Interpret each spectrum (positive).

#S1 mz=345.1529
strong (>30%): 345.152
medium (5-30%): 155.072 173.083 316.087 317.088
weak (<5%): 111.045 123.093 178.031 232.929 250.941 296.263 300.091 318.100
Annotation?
Tentative composition C16H25O8+. A better scan would help confirm this. Elutes at 3.5 min.

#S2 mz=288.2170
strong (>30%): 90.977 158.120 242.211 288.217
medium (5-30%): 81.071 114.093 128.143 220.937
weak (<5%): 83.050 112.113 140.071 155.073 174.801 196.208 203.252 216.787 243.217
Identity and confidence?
The ion is C15H30NO4+. Class: Carboxylic acids and derivatives. A better scan would help confirm this. Estimated probability 0.98. Elutes at 3.5 min.
Peaks:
  288.217 C15H30NO4+ precursor
  242.211 C14H28NO2+ (loss of CH2O2)
  196.208 C13H26N+ (loss of C2H4O4)
  158.120 C8H16NO2+ (loss of C7H14O2)
  155.073 C8H11O3+ (loss of C7H19NO)
  140.071 C7H10NO2+ (loss of C8H20O2)
  128.143 C8H18N+ (loss of C7H12O4)
  114.093 C6H12NO+ (loss of C9H18O3)
  112.113 C7H14N+ (loss of C8H16O4)
  83.050 C5H7O+
  81.071 C6H9+

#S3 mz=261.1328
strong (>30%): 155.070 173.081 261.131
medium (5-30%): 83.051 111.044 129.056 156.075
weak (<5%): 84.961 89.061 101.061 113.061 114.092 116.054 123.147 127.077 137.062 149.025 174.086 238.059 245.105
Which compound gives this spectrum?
Probably not a sample metabolite as such: magnesium adduct ion, MgC12H19N3O2+. Estimated probability 0.65. Elutes at 3.5 min.

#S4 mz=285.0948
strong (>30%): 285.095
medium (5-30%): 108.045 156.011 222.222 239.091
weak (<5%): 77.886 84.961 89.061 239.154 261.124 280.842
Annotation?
Tentative composition C11H18NaO7+. Another ion of the same compound would help confirm this. Elutes at 3.5 min.

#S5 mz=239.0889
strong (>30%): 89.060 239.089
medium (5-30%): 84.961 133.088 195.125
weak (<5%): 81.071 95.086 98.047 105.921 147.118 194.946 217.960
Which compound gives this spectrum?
[M+Na]+ of C10H16O5; best candidate, uncertain: Lactone G (AA-DEG), O=C1CCCCC(=O)OCCOCCO1. Another ion of the same compound would help confirm this. Estimated probability 0.58. Elutes at 3.5 min.
Peaks:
  239.089 C10H16NaO5+ precursor
  133.088 C6H13O3+ (loss of C4H3NaO2)
  95.086 C7H11+ (loss of C3H5NaO5)
  89.060 C4H9O2+ (loss of C6H7NaO3)
  81.071 C6H9+ (loss of C4H7NaO5)

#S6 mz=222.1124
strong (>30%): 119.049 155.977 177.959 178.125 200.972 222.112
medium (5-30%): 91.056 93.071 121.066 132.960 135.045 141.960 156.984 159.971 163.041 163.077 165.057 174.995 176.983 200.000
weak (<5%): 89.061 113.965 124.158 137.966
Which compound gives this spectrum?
The ion is C12H16NO3+. Elutes at 3.5 min.

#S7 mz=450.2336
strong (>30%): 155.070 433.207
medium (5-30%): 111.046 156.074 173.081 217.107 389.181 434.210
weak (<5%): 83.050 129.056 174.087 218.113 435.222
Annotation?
Likely 1,4,7,14,17,20-hexaoxacyclohexacosane-8,13,21,26-tetrone, O=C1CCCCC(=O)OCCOCCOC(=O)CCCCC(=O)OCCOCCO1 (C20H32O10, [M+NH4]+). Estimated probability 0.74. Elutes at 3.5 min.
Peaks:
  433.207 C20H33O10+ (loss of NH3)
  389.181 C18H29O9+ (loss of C2H7NO)
  217.107 C10H17O5+
  173.081 C8H13O4+
  155.070 C8H11O3+
  129.056 C6H9O3+
  111.046 C6H7O2+
  83.050 C5H7O+
Candidates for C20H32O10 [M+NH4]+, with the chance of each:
  1,4,7,14,17,20-hexaoxacyclohexacosane-8,13,21,26-tetrone, O=C1CCCCC(=O)OCCOCCOC(=O)CCCCC(=O)OCCOCCO1 (0.74)
  not listed (0.26)

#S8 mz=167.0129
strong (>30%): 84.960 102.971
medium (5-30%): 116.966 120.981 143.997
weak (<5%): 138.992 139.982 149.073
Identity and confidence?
Likely inorganic or metal-containing ion. Estimated probability 0.80. Elutes at 3.5 min.

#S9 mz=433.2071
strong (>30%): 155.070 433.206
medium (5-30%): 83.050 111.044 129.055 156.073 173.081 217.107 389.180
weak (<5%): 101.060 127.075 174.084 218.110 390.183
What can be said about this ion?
[M+H]+ of C20H32O10; best candidate, uncertain: 1,4,7,14,17,20-hexaoxacyclohexacosane-8,13,21,26-tetrone, O=C1CCCCC(=O)OCCOCCOC(=O)CCCCC(=O)OCCOCCO1. Estimated probability 0.67. Elutes at 3.5 min.
Peaks:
  433.206 C20H33O10+ precursor
  389.180 C18H29O9+ (loss of C2H4O)
  217.107 C10H17O5+
  173.081 C8H13O4+
  155.070 C8H11O3+
  129.055 C6H9O3+
  127.075 C7H11O2+
  111.044 C6H7O2+
  83.050 C5H7O+
Candidates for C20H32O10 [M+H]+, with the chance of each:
  1,4,7,14,17,20-hexaoxacyclohexacosane-8,13,21,26-tetrone, O=C1CCCCC(=O)OCCOCCOC(=O)CCCCC(=O)OCCOCCO1 (0.67)
  not listed (0.33)

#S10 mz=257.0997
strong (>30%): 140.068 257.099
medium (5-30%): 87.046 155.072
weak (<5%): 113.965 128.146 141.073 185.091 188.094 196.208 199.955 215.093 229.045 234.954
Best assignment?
The ion is C10H18NaO6+. Another ion of the same compound would help confirm this. Elutes at 3.6 min.

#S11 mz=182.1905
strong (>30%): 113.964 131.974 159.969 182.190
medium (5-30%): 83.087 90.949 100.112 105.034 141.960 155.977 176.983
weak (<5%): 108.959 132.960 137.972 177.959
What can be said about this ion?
The ion is C12H24N+. Some main peaks are unassigned, so the spectrum may be mixed. Elutes at 3.6 min.

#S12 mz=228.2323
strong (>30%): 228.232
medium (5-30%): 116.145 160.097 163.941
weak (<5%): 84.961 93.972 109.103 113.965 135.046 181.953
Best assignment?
Tentative composition C14H30NO+. Elutes at 3.6 min.

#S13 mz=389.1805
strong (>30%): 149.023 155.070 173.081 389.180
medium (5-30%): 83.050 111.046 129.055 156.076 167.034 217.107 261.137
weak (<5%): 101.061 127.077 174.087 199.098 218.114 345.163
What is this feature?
[M+H]+ of C18H28O9; best candidate, uncertain: 1,4,7,14,17-pentaoxacyclotricosane-8,13,18,23-tetrone, O=C1CCCCC(=O)OCCOC(=O)CCCCC(=O)OCCOCCO1. Estimated probability 0.65. Elutes at 3.6 min.
Peaks:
  389.180 C18H29O9+ precursor
  261.137 C12H21O6+ (loss of C6H8O3)
  217.107 C10H17O5+ (loss of C8H12O4)
  173.081 C8H13O4+
  167.034 C8H7O4+
  155.070 C8H11O3+
  149.023 C8H5O3+
  129.055 C6H9O3+
  127.077 C7H11O2+
  111.046 C6H7O2+
  83.050 C5H7O+
Candidates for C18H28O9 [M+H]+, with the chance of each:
  1,4,7,14,17-pentaoxacyclotricosane-8,13,18,23-tetrone, O=C1CCCCC(=O)OCCOC(=O)CCCCC(=O)OCCOCCO1 (0.65)
  not listed (0.35)

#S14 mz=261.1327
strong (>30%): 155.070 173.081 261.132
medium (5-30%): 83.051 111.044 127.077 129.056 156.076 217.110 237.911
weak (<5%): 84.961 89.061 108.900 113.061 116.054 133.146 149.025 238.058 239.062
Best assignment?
Probably not a sample metabolite as such: magnesium adduct ion, MgC12H19N3O2+. Estimated probability 0.65. Elutes at 3.6 min.

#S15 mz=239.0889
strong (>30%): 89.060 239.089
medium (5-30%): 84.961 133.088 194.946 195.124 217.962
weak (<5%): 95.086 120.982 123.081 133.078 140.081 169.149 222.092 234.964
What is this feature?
[M+Na]+ of C10H16O5; best candidate, uncertain: Lactone G (AA-DEG), O=C1CCCCC(=O)OCCOCCO1. Another ion of the same compound would help confirm this. Estimated probability 0.58. Elutes at 3.6 min.
Peaks:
  239.089 C10H16NaO5+ precursor
  133.088 C6H13O3+ (loss of C4H3NaO2)
  123.081 C8H11O+ (loss of C2H5NaO4)
  95.086 C7H11+ (loss of C3H5NaO5)
  89.060 C4H9O2+ (loss of C6H7NaO3)

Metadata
Mass spectrometer: Q Exactive
Study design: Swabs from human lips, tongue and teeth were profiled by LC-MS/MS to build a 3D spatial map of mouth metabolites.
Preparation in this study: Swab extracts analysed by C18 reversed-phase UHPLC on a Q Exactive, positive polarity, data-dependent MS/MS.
Method: C18 RP-UHPLC, Q Exactive, positive mode
Run type: standard
Title: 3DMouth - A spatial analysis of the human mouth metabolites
Keywords: Human, Swab, Mouth, Teeth
MassIVE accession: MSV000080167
